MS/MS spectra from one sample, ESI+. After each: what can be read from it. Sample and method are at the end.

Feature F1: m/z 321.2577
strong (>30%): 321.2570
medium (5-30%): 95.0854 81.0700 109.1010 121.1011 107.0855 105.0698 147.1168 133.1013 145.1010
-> Tentative composition C24H33+. Elutes at 5.3 min.
Annotated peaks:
  321.2570 precursor
  147.1168 C11H15+
  145.1010 C11H13+
  109.1010 C8H13+
  107.0855 C8H11+
  105.0698 C8H9+
  95.0854 C7H11+
  81.0700 C6H9+

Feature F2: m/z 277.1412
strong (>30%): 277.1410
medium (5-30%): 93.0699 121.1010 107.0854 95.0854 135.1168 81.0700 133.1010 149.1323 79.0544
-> Ion C14H22NaO4+, likely [M+Na]+ of C14H22O4; structure open. Elutes at 5.3 min.
Annotated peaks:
  277.1410 precursor
  149.1323 C11H17+
  135.1168 C10H15+
  107.0854 C8H11+
  95.0854 C7H11+
  93.0699 C7H9+
  81.0700 C6H9+
  79.0544 C6H7+

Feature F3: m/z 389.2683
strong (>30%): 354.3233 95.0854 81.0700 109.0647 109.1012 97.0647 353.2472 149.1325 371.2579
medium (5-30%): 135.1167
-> Tentative composition C24H37O4+. Elutes at 5.3 min.
Annotated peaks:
  371.2579 C24H35O3+ loss of H2O
  353.2472 C24H33O2+ loss of 2 H2O
  149.1325 C11H17+
  135.1167 C10H15+
  109.1012 C8H13+
  109.0647 C7H9O+
  97.0647 C6H9O+
  95.0854 C7H11+
  81.0700 C6H9+

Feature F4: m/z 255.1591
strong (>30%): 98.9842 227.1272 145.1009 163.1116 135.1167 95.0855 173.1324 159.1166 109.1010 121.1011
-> Ion C14H23O4+, likely [M+H]+ of C14H22O4; structure open. Elutes at 5.3 min.
Annotated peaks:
  227.1272 C12H19O4+ loss of C2H4
  173.1324 C13H17+ loss of CH6O4
  163.1116 C11H15O+ loss of C3H8O3
  159.1166 C12H15+ loss of C2H8O4
  145.1009 C11H13+
  135.1167 C10H15+
  109.1010 C8H13+
  95.0855 C7H11+

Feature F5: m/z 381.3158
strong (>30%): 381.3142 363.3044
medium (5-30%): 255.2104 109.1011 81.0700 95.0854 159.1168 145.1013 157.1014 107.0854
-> Losses from the precursor: H2O to 363.3044. Low-mass fragments fit 159.1168 C12H15+, 157.1014 C12H13+, 145.1013 C11H13+, 109.1011 C8H13+, 107.0854 C8H11+, 95.0854 C7H11+, 81.0700 C6H9+. Elutes at 5.3 min.

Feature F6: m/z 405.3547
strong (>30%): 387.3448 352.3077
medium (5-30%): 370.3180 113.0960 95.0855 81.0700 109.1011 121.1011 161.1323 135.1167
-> Losses from the precursor: H2O to 387.3448, H2O + NH3 to 370.3180. Low-mass fragments fit 161.1323 C12H17+, 135.1167 C10H15+, 113.0960 C7H13O+, 109.1011 C8H13+, 95.0855 C7H11+, 81.0700 C6H9+. Elutes at 5.3 min.

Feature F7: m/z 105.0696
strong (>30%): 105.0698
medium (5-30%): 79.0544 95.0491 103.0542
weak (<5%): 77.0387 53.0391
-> Ion formula C8H9+; adduct and structure open. Elutes at 5.3 min.

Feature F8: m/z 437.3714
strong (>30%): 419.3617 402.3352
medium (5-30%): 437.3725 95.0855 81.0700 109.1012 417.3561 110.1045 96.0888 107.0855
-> Losses from the precursor: H2O to 419.3617, H2O + NH3 to 402.3352. Low-mass fragments fit 109.1012 C8H13+, 107.0855 C8H11+, 95.0855 C7H11+, 81.0700 C6H9+. Elutes at 5.4 min.

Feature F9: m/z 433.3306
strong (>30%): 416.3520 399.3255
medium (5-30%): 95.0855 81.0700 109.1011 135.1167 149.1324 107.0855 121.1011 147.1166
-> Tentative composition C27H45O4+. Elutes at 5.4 min.
Annotated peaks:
  149.1324 C11H17+
  147.1166 C11H15+
  135.1167 C10H15+
  109.1011 C8H13+
  107.0855 C8H11+
  95.0855 C7H11+
  81.0700 C6H9+

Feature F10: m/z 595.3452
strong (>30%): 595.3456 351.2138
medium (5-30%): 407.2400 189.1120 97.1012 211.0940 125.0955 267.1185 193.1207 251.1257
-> Ion C30H52NaO10+, likely [M+Na]+ of C30H52O10; structure open. Elutes at 5.4 min.
Annotated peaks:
  595.3456 precursor
  407.2400 C21H36NaO6+
  351.2138 C18H32NaO5+
  251.1257 C12H20NaO4+
  211.0940 C9H16NaO4+
  193.1207 C10H18NaO2+
  189.1120 C9H17O4+
  125.0955 C8H13O+
  97.1012 C7H13+

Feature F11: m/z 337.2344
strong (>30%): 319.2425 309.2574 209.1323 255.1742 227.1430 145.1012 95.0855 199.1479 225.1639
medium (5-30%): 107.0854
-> Tentative composition C18H34NaO4+. A better scan would help confirm this. Elutes at 5.4 min.

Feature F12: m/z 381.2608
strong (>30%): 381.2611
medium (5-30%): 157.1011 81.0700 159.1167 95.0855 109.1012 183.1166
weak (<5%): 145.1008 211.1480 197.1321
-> Tentative composition C20H38NaO5+. A better scan would help confirm this. Elutes at 5.4 min.
Annotated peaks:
  381.2611 precursor
  197.1321 C15H17+
  183.1166 C14H15+
  159.1167 C12H15+
  157.1011 C12H13+
  145.1008 C11H13+
  109.1012 C8H13+
  95.0855 C7H11+
  81.0700 C6H9+

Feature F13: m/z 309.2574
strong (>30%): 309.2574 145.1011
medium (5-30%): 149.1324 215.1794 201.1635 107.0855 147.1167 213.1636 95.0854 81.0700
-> Tentative composition C23H33+. The call may need more than this one scan. Elutes at 5.5 min.
Annotated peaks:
  309.2574 precursor
  215.1794 C16H23+ loss of C7H10
  213.1636 C16H21+ loss of C7H12
  201.1635 C15H21+
  149.1324 C11H17+
  147.1167 C11H15+
  145.1011 C11H13+
  107.0855 C8H11+
  95.0854 C7H11+
  81.0700 C6H9+

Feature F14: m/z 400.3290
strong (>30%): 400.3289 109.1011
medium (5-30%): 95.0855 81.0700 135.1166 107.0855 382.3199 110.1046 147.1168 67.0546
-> Ion formula C27H43O2+; adduct and structure open. Class: Steroids and steroid derivatives. What was isolated is the M+1 isotope of that ion. Elutes at 5.5 min.

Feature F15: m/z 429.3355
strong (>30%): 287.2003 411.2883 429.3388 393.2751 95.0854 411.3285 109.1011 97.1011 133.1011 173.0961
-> Tentative composition C28H45O3+. Class: Steroids and steroid derivatives. Elutes at 5.5 min.
Annotated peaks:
  429.3388 precursor
  287.2003 C19H27O2+
  173.0961 C12H13O+
  109.1011 C8H13+
  97.1011 C7H13+
  95.0854 C7H11+

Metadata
Source given for the study: environmental samples
MS platform: Q Exactive
Study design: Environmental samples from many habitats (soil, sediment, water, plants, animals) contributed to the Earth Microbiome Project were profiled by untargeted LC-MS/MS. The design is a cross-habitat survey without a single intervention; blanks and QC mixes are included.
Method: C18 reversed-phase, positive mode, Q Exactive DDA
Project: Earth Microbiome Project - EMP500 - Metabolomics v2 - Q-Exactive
